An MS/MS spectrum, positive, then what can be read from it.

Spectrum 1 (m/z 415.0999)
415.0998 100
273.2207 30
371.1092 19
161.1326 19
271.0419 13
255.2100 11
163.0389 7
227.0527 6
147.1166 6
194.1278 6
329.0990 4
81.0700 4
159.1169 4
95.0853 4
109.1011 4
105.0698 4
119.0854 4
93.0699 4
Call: Tentative composition C19H20NaO9+. Observed at 10.2 min.
Assigned peaks: 81.0700 = C6H9+ | 93.0699 = C7H9+ | 95.0853 = C7H11+ | 105.0698 = C8H9+ | 109.1011 = C8H13+ | 119.0854 = C9H11+ | 147.1166 = C11H15+ | 159.1169 = C12H15+ | 161.1326 = C12H17+ | 163.0389 = C9H7O3+ | 227.0527 = C8H12NaO6+ (loss of C11H8O3) | 271.0419 = C9H12NaO8+ (loss of C10H8O) | 329.0990 = C16H18NaO6+ (loss of C3H2O3) | 371.1092 = C18H20NaO7+ (loss of CO2) | 415.0998 = C19H20NaO9+ precursor

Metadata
Sample origin: Solanum lycopersicum
MS platform: Q Exactive
Sample metadata: extract: methanol-water (1:1); material: Stem; method: Scherzo column, positive ESI, Q Exactive
Title: Tomato Endophyte Positive Mode
Keywords: Tomato, Endophyte
